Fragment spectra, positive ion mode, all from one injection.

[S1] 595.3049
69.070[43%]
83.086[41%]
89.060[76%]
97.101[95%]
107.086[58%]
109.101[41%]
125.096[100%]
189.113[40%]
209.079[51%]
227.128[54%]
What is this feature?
By mass alone: 109.101 C8H13+, 107.086 C8H11+, 97.101 C7H13+, 89.060 C4H9O2+, 83.086 C6H11+, 69.070 C5H9+. Commonly read as 89.060 (polyethylene glycol unit), though other structures fit. Elutes at 317 s.

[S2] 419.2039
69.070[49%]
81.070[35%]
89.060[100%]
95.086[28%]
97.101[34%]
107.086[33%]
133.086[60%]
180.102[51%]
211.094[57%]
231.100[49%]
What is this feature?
By mass alone: 133.086 C6H13O3+, 107.086 C8H11+, 97.101 C7H13+, 95.086 C7H11+, 89.060 C4H9O2+, 81.070 C6H9+, 69.070 C5H9+. Commonly read as 133.086 (polyethylene glycol unit), 89.060 (polyethylene glycol unit), though other structures fit. Candidate ion formulas, none certain: C21H32NaO7+ (score 0.26, explains 93%). Elutes at 317 s.

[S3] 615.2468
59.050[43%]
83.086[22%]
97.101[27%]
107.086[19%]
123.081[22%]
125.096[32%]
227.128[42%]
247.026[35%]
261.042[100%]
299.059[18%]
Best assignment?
By mass alone: 123.081 C8H11O+, 107.086 C8H11+, 97.101 C7H13+, 83.086 C6H11+, 59.050 C3H7O+. Elutes at 317 s.

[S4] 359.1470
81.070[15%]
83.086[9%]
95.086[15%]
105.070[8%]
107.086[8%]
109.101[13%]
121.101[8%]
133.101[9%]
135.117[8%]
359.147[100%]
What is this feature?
Best ion formula, uncertain: C18H24NaO6+. This scan alone may not settle the call. (p = 0.76). Elutes at 317 s.
Peaks:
- 359.147 precursor
- 135.117 C10H15+
- 133.101 C10H13+
- 109.101 C8H13+
- 107.086 C8H11+
- 105.070 C8H9+
- 95.086 C7H11+
- 83.086 C6H11+
- 81.070 C6H9+

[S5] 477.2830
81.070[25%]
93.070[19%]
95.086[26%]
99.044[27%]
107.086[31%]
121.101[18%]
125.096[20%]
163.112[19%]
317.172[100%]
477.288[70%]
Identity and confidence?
By mass alone: 163.112 C11H15O+, 107.086 C8H11+, 99.044 C5H7O2+, 95.086 C7H11+, 93.070 C7H9+, 81.070 C6H9+. Candidate ion formulas, none certain: C25H42NaO7+ (score 0.08, explains 91%). Elutes at 318 s.

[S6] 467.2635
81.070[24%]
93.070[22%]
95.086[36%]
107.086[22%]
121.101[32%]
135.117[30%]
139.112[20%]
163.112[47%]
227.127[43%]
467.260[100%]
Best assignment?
Best ion formula, uncertain: C23H40NaO8+. This spectrum alone may not be enough to confirm it. (p = 0.51). Elutes at 318 s.
Peaks:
- 467.260 precursor
- 227.127 C12H19O4+
- 163.112 C11H15O+
- 139.112 C9H15O+
- 135.117 C10H15+
- 107.086 C8H11+
- 95.086 C7H11+
- 93.070 C7H9+
- 81.070 C6H9+

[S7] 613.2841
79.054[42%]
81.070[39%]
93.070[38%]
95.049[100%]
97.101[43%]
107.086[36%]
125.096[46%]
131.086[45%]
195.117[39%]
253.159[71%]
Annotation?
By mass alone: 131.086 C10H11+, 107.086 C8H11+, 97.101 C7H13+, 95.049 C6H7O+, 93.070 C7H9+, 81.070 C6H9+, 79.054 C6H7+. Candidate ion formulas, none certain: C30H45O13+ (score 0.45, explains 100%). Elutes at 319 s.

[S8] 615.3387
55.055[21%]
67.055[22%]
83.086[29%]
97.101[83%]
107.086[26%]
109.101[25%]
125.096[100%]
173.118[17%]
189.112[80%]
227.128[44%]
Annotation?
By mass alone: 173.118 C9H17O3+, 109.101 C8H13+, 107.086 C8H11+, 97.101 C7H13+, 83.086 C6H11+, 67.055 C5H7+, 55.055 C4H7+. Candidate ion formulas, none certain: C31H51O12+ (score 0.25, explains 100%). Elutes at 319 s.

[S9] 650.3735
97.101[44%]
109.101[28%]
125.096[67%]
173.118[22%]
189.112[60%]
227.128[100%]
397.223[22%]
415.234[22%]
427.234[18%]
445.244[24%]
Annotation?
Best ion formula, uncertain: C31H56NO13+. Elutes at 319 s.
Peaks:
- 445.244 C22H37O9+
- 427.234 C22H35O8+
- 415.234 C21H35O8+
- 397.223 C21H33O7+
- 227.128 C12H19O4+
- 189.112 C9H17O4+
- 173.118 C9H17O3+
- 109.101 C8H13+
- 97.101 C7H13+

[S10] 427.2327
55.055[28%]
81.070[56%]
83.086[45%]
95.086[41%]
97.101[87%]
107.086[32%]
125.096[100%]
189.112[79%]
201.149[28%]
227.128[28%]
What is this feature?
Best ion formula, uncertain: C22H35O8+. Another ion of the same compound would help confirm this. (p = 0.73). Elutes at 320 s.
Peaks:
- 227.128 C12H19O4+
- 201.149 C11H21O3+
- 189.112 C9H17O4+
- 107.086 C8H11+
- 97.101 C7H13+
- 95.086 C7H11+
- 83.086 C6H11+
- 81.070 C6H9+
- 55.055 C4H7+

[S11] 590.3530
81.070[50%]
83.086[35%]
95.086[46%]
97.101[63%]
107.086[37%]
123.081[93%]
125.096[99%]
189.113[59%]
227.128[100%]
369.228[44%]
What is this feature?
Best ion formula, uncertain: C29H52NO11+. (p = 0.67). Elutes at 320 s.
Peaks:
- 369.228 C20H33O6+
- 227.128 C12H19O4+
- 189.113 C9H17O4+
- 123.081 C8H11O+
- 107.086 C8H11+
- 97.101 C7H13+
- 95.086 C7H11+
- 83.086 C6H11+
- 81.070 C6H9+

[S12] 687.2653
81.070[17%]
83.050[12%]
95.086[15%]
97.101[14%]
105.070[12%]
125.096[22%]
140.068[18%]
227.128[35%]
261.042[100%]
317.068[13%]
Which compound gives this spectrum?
By mass alone: 105.070 C8H9+, 97.101 C7H13+, 95.086 C7H11+, 83.050 C5H7O+, 81.070 C6H9+. Candidate ion formulas, none certain: C36H39N4O10+ (score 0.11, explains 94%). Elutes at 320 s.

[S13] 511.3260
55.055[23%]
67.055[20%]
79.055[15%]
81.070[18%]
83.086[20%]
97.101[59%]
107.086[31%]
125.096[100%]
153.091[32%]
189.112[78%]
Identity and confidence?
C28H47O8+; most likely C28H46O8 as [M+H]+. No structure assigned. (p = 0.75). Elutes at 320 s.
Peaks:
- 189.112 C9H17O4+
- 153.091 C9H13O2+
- 107.086 C8H11+
- 97.101 C7H13+
- 83.086 C6H11+
- 81.070 C6H9+
- 79.055 C6H7+
- 67.055 C5H7+
- 55.055 C4H7+

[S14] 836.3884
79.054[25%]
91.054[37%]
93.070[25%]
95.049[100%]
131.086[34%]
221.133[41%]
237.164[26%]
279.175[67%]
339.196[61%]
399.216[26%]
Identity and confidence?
By mass alone: 131.086 C10H11+, 95.049 C6H7O+, 93.070 C7H9+, 91.054 C7H7+, 79.054 C6H7+. Commonly read as 91.054 (benzyl or tropylium), though other structures fit. Elutes at 325 s.

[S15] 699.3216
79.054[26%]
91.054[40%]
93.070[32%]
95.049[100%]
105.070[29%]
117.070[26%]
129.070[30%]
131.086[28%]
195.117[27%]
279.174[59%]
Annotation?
Best ion formula, uncertain: C34H51O15+. (p = 0.78). Elutes at 325 s.
Peaks:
- 279.174 C20H23O+
- 195.117 C15H15+
- 131.086 C10H11+
- 129.070 C10H9+
- 117.070 C9H9+
- 105.070 C8H9+
- 95.049 C6H7O+
- 93.070 C7H9+
- 91.054 C7H7+
- 79.054 C6H7+

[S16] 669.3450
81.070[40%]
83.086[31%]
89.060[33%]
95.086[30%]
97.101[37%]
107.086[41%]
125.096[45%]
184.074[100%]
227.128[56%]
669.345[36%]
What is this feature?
By mass alone: 107.086 C8H11+, 97.101 C7H13+, 95.086 C7H11+, 89.060 C4H9O2+, 83.086 C6H11+, 81.070 C6H9+. Commonly read as 89.060 (polyethylene glycol unit), though other structures fit. Candidate ion formulas, none certain: C32H54NaO13+ (score 0.27, explains 100%). Elutes at 325 s.

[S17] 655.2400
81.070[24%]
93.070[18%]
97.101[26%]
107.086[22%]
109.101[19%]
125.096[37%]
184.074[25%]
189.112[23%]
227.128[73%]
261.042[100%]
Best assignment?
By mass alone: 109.101 C8H13+, 107.086 C8H11+, 97.101 C7H13+, 93.070 C7H9+, 81.070 C6H9+. Elutes at 328 s.

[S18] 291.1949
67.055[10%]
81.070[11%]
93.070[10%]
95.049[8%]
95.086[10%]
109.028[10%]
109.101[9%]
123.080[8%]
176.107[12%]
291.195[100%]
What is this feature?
Composition C18H27O3+; not identified further. (p = 1.00). Elutes at 330 s.
Peaks:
- 291.195 precursor
- 123.080 C8H11O+
- 109.101 C8H13+
- 109.028 C6H5O2+
- 95.086 C7H11+
- 95.049 C6H7O+
- 93.070 C7H9+
- 81.070 C6H9+
- 67.055 C5H7+

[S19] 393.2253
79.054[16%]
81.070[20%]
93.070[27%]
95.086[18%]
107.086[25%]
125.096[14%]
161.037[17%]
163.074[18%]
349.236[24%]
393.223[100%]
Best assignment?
Mass differences fit CO2 to 349.236. By mass alone: 107.086 C8H11+, 95.086 C7H11+, 93.070 C7H9+, 81.070 C6H9+, 79.054 C6H7+. Candidate ion formulas, none certain: C20H34NaO6+ (score 0.14, explains 100%). Elutes at 331 s.

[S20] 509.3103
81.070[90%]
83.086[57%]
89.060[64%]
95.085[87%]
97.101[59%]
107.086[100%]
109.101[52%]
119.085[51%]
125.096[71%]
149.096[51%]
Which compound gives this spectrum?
Candidate ion formulas, none certain: C28H45O8+ (score 0.87, explains 95%). If C28H45O8+: fragment formulas: 149.096 C10H13O+, 119.085 C9H11+, 109.101 C8H13+, 107.086 C8H11+, 97.101 C7H13+, 95.085 C7H11+, 83.086 C6H11+, 81.070 C6H9+. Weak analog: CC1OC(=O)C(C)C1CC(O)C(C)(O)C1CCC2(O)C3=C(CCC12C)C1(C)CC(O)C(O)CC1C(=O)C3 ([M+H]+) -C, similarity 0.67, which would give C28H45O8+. Elutes at 332 s.

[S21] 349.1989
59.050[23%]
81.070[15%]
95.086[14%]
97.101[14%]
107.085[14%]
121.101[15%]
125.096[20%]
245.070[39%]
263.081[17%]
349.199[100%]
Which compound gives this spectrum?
Best ion formula, uncertain: C18H30NaO5+. Another ion of the same compound would help confirm this. (p = 0.81). Elutes at 333 s.
Peaks:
- 349.199 precursor
- 107.085 C8H11+
- 97.101 C7H13+
- 95.086 C7H11+
- 81.070 C6H9+
- 59.050 C3H7O+

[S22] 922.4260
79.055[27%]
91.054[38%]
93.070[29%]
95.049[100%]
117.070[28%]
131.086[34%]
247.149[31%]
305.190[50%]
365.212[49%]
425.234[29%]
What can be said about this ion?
By mass alone: 131.086 C10H11+, 117.070 C9H9+, 95.049 C6H7O+, 93.070 C7H9+, 91.054 C7H7+, 79.055 C6H7+. Commonly read as 91.054 (benzyl or tropylium), though other structures fit. Elutes at 335 s.

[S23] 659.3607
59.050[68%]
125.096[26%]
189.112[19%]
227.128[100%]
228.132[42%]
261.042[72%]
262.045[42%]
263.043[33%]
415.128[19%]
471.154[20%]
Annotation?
Best ion formula, uncertain: C31H56NaO13+. This spectrum alone may not be enough to confirm it. (p = 0.65). Elutes at 335 s.
Peaks:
- 227.128 C12H19O4+
- 189.112 C9H17O4+
- 59.050 C3H7O+

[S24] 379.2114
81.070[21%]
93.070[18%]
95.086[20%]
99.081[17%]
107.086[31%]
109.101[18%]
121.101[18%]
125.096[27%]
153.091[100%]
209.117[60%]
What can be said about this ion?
Candidate ion formulas, none certain: C21H31O6+ (score 0.85, explains 96%). If C21H31O6+: peaks explained: 209.117 C12H17O3+, 153.091 C9H13O2+, 109.101 C8H13+, 107.086 C8H11+, 99.081 C6H11O+, 95.086 C7H11+, 93.070 C7H9+, 81.070 C6H9+. Elutes at 336 s.

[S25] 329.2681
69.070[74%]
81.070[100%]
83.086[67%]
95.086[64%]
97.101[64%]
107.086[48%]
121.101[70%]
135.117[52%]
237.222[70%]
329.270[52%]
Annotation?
A weak lead: MG 16:1, C19H36O4, [M+H]+. (p = 0.51). Elutes at 337 s.
Peaks:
- 329.270 precursor
- 237.222 C16H29O+ loss of C3H8O3
- 135.117 C10H15+
- 107.086 C8H11+
- 97.101 C7H13+
- 95.086 C7H11+
- 83.086 C6H11+
- 81.070 C6H9+
- 69.070 C5H9+

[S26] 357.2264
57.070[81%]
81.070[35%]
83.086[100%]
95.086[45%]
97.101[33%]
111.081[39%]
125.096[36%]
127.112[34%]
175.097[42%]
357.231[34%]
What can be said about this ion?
Best ion formula, uncertain: C19H33O6+. (p = 0.69). Elutes at 338 s.
Peaks:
- 357.231 precursor
- 175.097 C8H15O4+
- 127.112 C8H15O+
- 111.081 C7H11O+
- 97.101 C7H13+
- 95.086 C7H11+
- 83.086 C6H11+
- 81.070 C6H9+
- 57.070 C4H9+

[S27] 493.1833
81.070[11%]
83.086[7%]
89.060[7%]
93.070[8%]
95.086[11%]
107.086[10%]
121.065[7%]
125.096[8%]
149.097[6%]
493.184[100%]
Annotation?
C26H30NaO8+; most likely C26H30O8 as [M+Na]+. No structure assigned. (p = 0.74). Elutes at 338 s.
Peaks:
- 493.184 precursor
- 149.097 C10H13O+
- 121.065 C8H9O+
- 107.086 C8H11+
- 95.086 C7H11+
- 93.070 C7H9+
- 89.060 C4H9O2+
- 83.086 C6H11+
- 81.070 C6H9+

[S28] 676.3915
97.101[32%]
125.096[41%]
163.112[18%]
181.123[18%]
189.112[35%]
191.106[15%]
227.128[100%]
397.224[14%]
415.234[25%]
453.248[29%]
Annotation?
C33H58NO13+; most likely C33H54O13 as [M+NH4]+. No structure assigned. This scan alone may not settle the call. (p = 0.74). Elutes at 338 s.
Peaks:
- 453.248 C24H37O8+
- 415.234 C21H35O8+
- 397.224 C21H33O7+
- 227.128 C12H19O4+
- 191.106 C12H15O2+
- 189.112 C9H17O4+
- 181.123 C11H17O2+
- 163.112 C11H15O+
- 97.101 C7H13+

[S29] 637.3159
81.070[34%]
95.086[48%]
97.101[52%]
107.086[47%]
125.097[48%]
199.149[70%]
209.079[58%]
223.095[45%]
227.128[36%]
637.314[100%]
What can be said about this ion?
By mass alone: 107.086 C8H11+, 97.101 C7H13+, 95.086 C7H11+, 81.070 C6H9+. Elutes at 338 s.

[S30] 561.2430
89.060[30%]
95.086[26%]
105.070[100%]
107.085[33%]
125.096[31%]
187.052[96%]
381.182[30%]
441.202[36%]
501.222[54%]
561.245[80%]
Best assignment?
Mass differences fit C2H4O2 to 501.222. By mass alone: 107.085 C8H11+, 105.070 C8H9+, 95.086 C7H11+, 89.060 C4H9O2+. Commonly read as 89.060 (polyethylene glycol unit), though other structures fit. Elutes at 339 s.

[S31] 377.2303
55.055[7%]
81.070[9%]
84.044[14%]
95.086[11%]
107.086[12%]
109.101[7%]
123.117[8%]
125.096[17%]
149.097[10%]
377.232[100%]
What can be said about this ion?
By mass alone: 149.097 C10H13O+, 123.117 C9H15+, 109.101 C8H13+, 107.086 C8H11+, 95.086 C7H11+, 84.044 C4H6NO+, 81.070 C6H9+, 55.055 C4H7+. Commonly read as 84.044 (glutamate or glutamine fragment), though other structures fit. Elutes at 339 s.

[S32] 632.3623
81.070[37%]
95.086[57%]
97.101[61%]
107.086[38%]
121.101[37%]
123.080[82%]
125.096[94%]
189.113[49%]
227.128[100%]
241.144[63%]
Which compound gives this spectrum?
By mass alone: 123.080 C8H11O+, 107.086 C8H11+, 97.101 C7H13+, 95.086 C7H11+, 81.070 C6H9+. Candidate ion formulas, none certain: C31H54NO12+ (score 0.26, explains 100%). Elutes at 340 s.

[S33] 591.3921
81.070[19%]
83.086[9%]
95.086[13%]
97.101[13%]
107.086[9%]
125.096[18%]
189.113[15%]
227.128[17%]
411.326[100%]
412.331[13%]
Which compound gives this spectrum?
Best ion formula, uncertain: C34H55O8+. (p = 0.59). Elutes at 341 s.
Peaks:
- 411.326 C28H43O2+
- 227.128 C12H19O4+
- 189.113 C9H17O4+
- 107.086 C8H11+
- 97.101 C7H13+
- 95.086 C7H11+
- 83.086 C6H11+
- 81.070 C6H9+

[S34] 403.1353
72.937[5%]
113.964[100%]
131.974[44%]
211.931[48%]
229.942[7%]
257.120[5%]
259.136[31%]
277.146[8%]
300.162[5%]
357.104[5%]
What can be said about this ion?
Likely iron adduct ion: FeC16H31N2O4S+. (p = 0.83). Elutes at 342 s.

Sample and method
Species: Homo sapiens
Instrument: Q Exactive
Study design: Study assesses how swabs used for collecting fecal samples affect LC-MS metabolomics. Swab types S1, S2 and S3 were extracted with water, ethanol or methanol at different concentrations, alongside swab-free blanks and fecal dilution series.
Extract: 90% ethanol
Material: feces
Swab type: S3
Method: C18 RP-UHPLC Q Exactive positive
Dataset: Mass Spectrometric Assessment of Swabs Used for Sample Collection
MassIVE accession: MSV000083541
